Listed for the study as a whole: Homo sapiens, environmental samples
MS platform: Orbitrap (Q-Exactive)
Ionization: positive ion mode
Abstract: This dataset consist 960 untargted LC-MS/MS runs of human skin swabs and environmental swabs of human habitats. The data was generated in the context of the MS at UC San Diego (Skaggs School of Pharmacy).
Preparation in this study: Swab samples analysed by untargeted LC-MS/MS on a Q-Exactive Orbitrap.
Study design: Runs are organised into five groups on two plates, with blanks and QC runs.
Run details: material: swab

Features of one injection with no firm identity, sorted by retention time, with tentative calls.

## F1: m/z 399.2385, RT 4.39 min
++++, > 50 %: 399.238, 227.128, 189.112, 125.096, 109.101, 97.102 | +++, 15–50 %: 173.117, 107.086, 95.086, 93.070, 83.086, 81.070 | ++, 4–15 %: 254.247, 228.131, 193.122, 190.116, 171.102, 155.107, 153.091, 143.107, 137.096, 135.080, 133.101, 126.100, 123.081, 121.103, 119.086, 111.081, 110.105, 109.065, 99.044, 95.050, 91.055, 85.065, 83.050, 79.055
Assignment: Ion C21H35O7+, likely [M+H]+ of C21H34O7; structure open.
Annotated peaks: 399.238 C21H35O7+ (precursor); 227.128 C12H19O4+; 193.122 C12H17O2+; 189.112 C9H17O4+; 173.117 C9H17O3+; 171.102 C9H15O3+; 155.107 C9H15O2+; 153.091 C9H13O2+; 143.107 C8H15O2+; 137.096 C9H13O+; 133.101 C10H13+; 119.086 C9H11+; 111.081 C7H11O+; 109.101 C8H13+; 109.065 C7H9O+; 107.086 C8H11+; 99.044 C5H7O2+; 97.102 C7H13+; 95.086 C7H11+; 95.050 C6H7O+; 93.070 C7H9+; 91.055 C7H7+; 85.065 C5H9O+; 83.086 C6H11+; 83.050 C5H7O+; 81.070 C6H9+; 79.055 C6H7+

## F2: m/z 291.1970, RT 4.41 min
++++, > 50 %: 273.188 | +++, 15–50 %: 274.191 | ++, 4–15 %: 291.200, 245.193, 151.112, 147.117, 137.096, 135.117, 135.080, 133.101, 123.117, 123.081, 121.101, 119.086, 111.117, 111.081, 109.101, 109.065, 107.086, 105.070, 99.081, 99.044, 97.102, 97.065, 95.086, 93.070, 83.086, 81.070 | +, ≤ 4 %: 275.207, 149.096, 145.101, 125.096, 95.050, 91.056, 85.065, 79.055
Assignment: Ion formula probably C18H27O3+. This scan alone may not settle the call.

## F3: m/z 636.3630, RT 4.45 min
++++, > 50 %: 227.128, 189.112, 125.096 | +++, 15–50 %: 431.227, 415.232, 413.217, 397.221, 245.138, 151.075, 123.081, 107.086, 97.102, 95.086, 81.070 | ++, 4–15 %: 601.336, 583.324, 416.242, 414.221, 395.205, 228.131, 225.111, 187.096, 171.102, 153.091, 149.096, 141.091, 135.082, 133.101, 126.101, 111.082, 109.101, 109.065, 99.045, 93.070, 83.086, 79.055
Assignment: Ion formula probably C30H54NO13+.
Annotated peaks: 431.227 C21H35O9+; 415.232 C21H35O8+; 413.217 C21H33O8+; 397.221 C21H33O7+; 245.138 C12H21O5+; 227.128 C12H19O4+; 225.111 C12H17O4+; 189.112 C9H17O4+; 187.096 C9H15O4+; 171.102 C9H15O3+; 153.091 C9H13O2+; 151.075 C9H11O2+; 149.096 C10H13O+; 141.091 C8H13O2+; 133.101 C10H13+; 109.101 C8H13+; 109.065 C7H9O+; 107.086 C8H11+; 99.045 C5H7O2+; 97.102 C7H13+; 95.086 C7H11+; 93.070 C7H9+; 83.086 C6H11+; 81.070 C6H9+; 79.055 C6H7+

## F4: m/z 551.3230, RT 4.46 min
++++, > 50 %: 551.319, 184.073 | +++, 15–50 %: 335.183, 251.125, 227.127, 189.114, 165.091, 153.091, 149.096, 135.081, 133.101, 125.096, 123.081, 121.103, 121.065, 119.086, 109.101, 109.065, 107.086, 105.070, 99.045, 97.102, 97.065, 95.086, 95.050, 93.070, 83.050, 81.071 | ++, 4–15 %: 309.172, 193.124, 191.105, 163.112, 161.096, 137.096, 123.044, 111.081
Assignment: Small ions: 163.112 C11H15O+, 133.101 C10H13+, 121.065 C8H9O+, 119.086 C9H11+, 111.081 C7H11O+, 109.101 C8H13+, 109.065 C7H9O+, 107.086 C8H11+, 105.070 C8H9+, 99.045 C5H7O2+, 97.102 C7H13+, 97.065 C6H9O+, 95.086 C7H11+, 95.050 C6H7O+, 93.070 C7H9+, 83.050 C5H7O+, 81.071 C6H9+.

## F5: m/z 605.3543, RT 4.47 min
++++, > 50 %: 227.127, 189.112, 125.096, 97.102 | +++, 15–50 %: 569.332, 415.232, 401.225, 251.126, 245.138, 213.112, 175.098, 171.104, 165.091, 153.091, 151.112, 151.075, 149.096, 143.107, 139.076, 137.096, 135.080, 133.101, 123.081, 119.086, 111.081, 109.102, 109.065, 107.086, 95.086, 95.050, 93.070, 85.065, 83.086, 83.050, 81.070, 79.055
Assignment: Ion C30H53O12+, likely [M+H]+ of C30H52O12; structure open.
Annotated peaks: 569.332 C30H49O10+ (2 H2O lost); 415.232 C21H35O8+; 245.138 C12H21O5+; 227.127 C12H19O4+; 213.112 C11H17O4+; 189.112 C9H17O4+; 165.091 C10H13O2+; 153.091 C9H13O2+; 151.112 C10H15O+; 151.075 C9H11O2+; 149.096 C10H13O+; 143.107 C8H15O2+; 139.076 C8H11O2+; 137.096 C9H13O+; 133.101 C10H13+; 119.086 C9H11+; 111.081 C7H11O+; 109.102 C8H13+; 109.065 C7H9O+; 107.086 C8H11+; 97.102 C7H13+; 95.086 C7H11+; 95.050 C6H7O+; 93.070 C7H9+; 85.065 C5H9O+; 83.086 C6H11+; 83.050 C5H7O+; 81.070 C6H9+; 79.055 C6H7+

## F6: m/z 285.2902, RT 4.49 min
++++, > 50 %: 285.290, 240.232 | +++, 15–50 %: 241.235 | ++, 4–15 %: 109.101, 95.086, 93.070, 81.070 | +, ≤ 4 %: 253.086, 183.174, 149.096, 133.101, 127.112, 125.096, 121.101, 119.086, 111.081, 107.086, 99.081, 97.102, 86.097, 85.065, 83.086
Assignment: Tentatively N-[3-(Dimethylamino)propyl]dodecanamide, CCCCCCCCCCCC(=O)NCCCN(C)C or a related isomer (C17H36N2O, [M+H]+).
Annotated peaks: 285.290 C17H37N2O+ (precursor); 240.232 C15H30NO+ (C2H7N lost); 109.101 C8H13+; 95.086 C7H11+; 93.070 C7H9+; 81.070 C6H9+
Ranked candidates for C17H36N2O [M+H]+: N-[3-(Dimethylamino)propyl]dodecanamide, CCCCCCCCCCCC(=O)NCCCN(C)C: 0.60; not listed: 0.40

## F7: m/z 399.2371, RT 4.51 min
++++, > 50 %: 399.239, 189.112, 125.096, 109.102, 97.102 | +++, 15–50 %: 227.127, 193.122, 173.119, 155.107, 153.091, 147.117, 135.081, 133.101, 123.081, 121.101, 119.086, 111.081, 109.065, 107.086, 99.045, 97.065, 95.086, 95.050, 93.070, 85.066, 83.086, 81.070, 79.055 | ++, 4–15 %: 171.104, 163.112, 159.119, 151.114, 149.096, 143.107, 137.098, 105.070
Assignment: Ion formula probably C21H35O7+. This scan alone may not settle the call.
Annotated peaks: 399.239 C21H35O7+ (precursor); 227.127 C12H19O4+; 193.122 C12H17O2+; 189.112 C9H17O4+; 163.112 C11H15O+; 155.107 C9H15O2+; 153.091 C9H13O2+; 149.096 C10H13O+; 147.117 C11H15+; 143.107 C8H15O2+; 133.101 C10H13+; 119.086 C9H11+; 111.081 C7H11O+; 109.102 C8H13+; 109.065 C7H9O+; 107.086 C8H11+; 105.070 C8H9+; 99.045 C5H7O2+; 97.102 C7H13+; 97.065 C6H9O+; 95.086 C7H11+; 95.050 C6H7O+; 93.070 C7H9+; 85.066 C5H9O+; 83.086 C6H11+; 81.070 C6H9+; 79.055 C6H7+

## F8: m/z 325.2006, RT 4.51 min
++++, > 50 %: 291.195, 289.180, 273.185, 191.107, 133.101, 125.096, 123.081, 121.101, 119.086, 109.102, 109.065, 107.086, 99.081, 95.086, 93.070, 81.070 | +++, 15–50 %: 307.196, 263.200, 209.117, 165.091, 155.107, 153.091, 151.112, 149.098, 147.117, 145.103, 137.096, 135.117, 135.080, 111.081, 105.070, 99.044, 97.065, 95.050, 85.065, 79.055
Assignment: A weak lead: FA 18:4;O3, C18H28O5, [M+H]+.
Annotated peaks: 289.180 C18H25O3+ (2 H2O lost); 263.200 C17H27O2+ (CH2O3 lost); 209.117 C12H17O3+; 191.107 C12H15O2+; 165.091 C10H13O2+; 155.107 C9H15O2+; 153.091 C9H13O2+; 151.112 C10H15O+; 147.117 C11H15+; 137.096 C9H13O+; 135.117 C10H15+; 133.101 C10H13+; 119.086 C9H11+; 111.081 C7H11O+; 109.102 C8H13+; 109.065 C7H9O+; 107.086 C8H11+; 105.070 C8H9+; 99.081 C6H11O+; 99.044 C5H7O2+; 97.065 C6H9O+; 95.086 C7H11+; 95.050 C6H7O+; 93.070 C7H9+; 85.065 C5H9O+; 81.070 C6H9+; 79.055 C6H7+

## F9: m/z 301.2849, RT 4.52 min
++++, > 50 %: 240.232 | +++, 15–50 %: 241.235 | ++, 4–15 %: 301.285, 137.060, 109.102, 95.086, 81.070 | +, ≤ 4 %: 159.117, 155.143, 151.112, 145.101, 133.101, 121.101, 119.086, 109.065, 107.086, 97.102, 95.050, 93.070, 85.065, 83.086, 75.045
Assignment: Likely lauramidopropyl dimethylamine oxide, CCCCCCCCCCCC(=O)NCCC[N+](C)(C)[O-] or a close isomer (C17H36N2O2, [M+H]+). Class: Fatty Acyls.
Annotated peaks: 301.285 C17H37N2O2+ (precursor); 240.232 C15H30NO+ (C2H7NO lost); 109.102 C8H13+; 95.086 C7H11+; 81.070 C6H9+
Ranked candidates for C17H36N2O2 [M+H]+: lauramidopropyl dimethylamine oxide, CCCCCCCCCCCC(=O)NCCC[N+](C)(C)[O-]: 0.72; not listed: 0.28

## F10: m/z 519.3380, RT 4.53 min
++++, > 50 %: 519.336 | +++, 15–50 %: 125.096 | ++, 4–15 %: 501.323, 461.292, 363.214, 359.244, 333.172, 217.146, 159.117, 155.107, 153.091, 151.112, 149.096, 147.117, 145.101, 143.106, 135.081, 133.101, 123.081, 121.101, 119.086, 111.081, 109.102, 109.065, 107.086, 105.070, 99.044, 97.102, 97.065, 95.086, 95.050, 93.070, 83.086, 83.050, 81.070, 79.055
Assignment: Small ions: 159.117 C12H15+, 155.107 C9H15O2+, 151.112 C10H15O+, 149.096 C10H13O+, 147.117 C11H15+, 145.101 C11H13+, 133.101 C10H13+, 119.086 C9H11+, 111.081 C7H11O+, 109.102 C8H13+, 109.065 C7H9O+, 107.086 C8H11+, 105.070 C8H9+, 99.044 C5H7O2+, 97.102 C7H13+, 97.065 C6H9O+, 95.086 C7H11+, 95.050 C6H7O+, 93.070 C7H9+, 83.086 C6H11+, 83.050 C5H7O+, 81.070 C6H9+, 79.055 C6H7+. Tentative formulas, best first: C24H47N4O8+ (score 0.13, explains 96%).

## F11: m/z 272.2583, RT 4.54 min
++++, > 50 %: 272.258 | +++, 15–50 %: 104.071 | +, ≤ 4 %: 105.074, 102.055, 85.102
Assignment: Likely 2-(Dodecyldimethylammonio)acetate, CCCCCCCCCCCC[N+](C)(C)CC(=O)[O-] or a close isomer (C16H33NO2, [M+H]+).
Annotated peaks: 272.258 C16H34NO2+ (precursor); 104.071 C4H10NO2+; 85.102 C6H13+
Ranked candidates for C16H33NO2 [M+H]+: 2-(Dodecyldimethylammonio)acetate, CCCCCCCCCCCC[N+](C)(C)CC(=O)[O-]: 0.79; not listed: 0.21

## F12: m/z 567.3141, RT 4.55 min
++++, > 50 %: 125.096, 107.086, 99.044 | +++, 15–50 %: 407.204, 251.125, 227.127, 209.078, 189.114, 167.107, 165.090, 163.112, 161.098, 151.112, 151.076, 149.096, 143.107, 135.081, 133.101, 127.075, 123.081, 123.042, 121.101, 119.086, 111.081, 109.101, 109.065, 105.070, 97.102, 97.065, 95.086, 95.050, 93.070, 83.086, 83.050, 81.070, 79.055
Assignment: Small ions: 163.112 C11H15O+, 151.112 C10H15O+, 149.096 C10H13O+, 143.107 C8H15O2+, 133.101 C10H13+, 127.075 C7H11O2+, 119.086 C9H11+, 111.081 C7H11O+, 109.101 C8H13+, 109.065 C7H9O+, 107.086 C8H11+, 105.070 C8H9+, 99.044 C5H7O2+, 97.102 C7H13+, 97.065 C6H9O+, 95.086 C7H11+, 95.050 C6H7O+, 93.070 C7H9+, 83.086 C6H11+, 83.050 C5H7O+, 81.070 C6H9+, 79.055 C6H7+. Tentative formulas, best first: C30H47O10+ (score 0.17, explains 91%); C28H48NaO10+ (score 0.10, explains 96%).

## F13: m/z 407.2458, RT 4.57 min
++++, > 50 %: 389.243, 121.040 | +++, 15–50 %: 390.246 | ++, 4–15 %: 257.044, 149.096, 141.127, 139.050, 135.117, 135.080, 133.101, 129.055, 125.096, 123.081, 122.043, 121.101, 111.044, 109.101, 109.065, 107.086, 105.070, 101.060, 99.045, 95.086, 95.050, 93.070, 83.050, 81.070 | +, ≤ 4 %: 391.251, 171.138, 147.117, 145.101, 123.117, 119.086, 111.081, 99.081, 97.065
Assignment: Small ions: 139.050 C6H7N2O2+, 111.044 C6H7O2+, 107.086 C8H11+, 101.060 C5H9O2+, 99.045 C5H7O2+, 95.086 C7H11+, 93.070 C7H9+, 83.050 C5H7O+, 81.070 C6H9+.

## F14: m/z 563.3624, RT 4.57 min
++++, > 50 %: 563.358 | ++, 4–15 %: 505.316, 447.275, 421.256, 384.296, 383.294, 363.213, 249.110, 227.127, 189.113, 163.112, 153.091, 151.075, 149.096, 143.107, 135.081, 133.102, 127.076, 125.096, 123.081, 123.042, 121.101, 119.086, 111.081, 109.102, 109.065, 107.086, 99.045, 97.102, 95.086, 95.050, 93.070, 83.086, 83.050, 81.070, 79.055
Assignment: Small ions: 149.096 C10H13O+, 143.107 C8H15O2+, 133.102 C10H13+, 127.076 C7H11O2+, 119.086 C9H11+, 111.081 C7H11O+, 109.102 C8H13+, 109.065 C7H9O+, 107.086 C8H11+, 99.045 C5H7O2+, 97.102 C7H13+, 95.086 C7H11+, 95.050 C6H7O+, 93.070 C7H9+, 83.086 C6H11+, 83.050 C5H7O+, 81.070 C6H9+, 79.055 C6H7+.

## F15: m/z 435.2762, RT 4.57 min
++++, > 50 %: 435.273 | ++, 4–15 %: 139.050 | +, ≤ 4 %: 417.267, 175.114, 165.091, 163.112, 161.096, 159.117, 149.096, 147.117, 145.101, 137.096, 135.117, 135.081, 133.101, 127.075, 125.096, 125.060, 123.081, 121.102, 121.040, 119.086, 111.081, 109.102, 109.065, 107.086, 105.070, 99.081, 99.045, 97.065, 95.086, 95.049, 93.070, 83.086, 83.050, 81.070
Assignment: Ion formula probably C25H39O6+. This scan alone may not settle the call.
Annotated peaks: 435.273 C25H39O6+ (precursor); 165.091 C10H13O2+; 163.112 C11H15O+; 161.096 C11H13O+; 159.117 C12H15+; 149.096 C10H13O+; 147.117 C11H15+; 145.101 C11H13+; 137.096 C9H13O+; 135.117 C10H15+; 133.101 C10H13+; 127.075 C7H11O2+; 125.060 C7H9O2+; 119.086 C9H11+; 111.081 C7H11O+; 109.102 C8H13+; 109.065 C7H9O+; 107.086 C8H11+; 105.070 C8H9+; 99.081 C6H11O+; 99.045 C5H7O2+; 97.065 C6H9O+; 95.086 C7H11+; 95.049 C6H7O+; 93.070 C7H9+; 83.086 C6H11+; 83.050 C5H7O+; 81.070 C6H9+
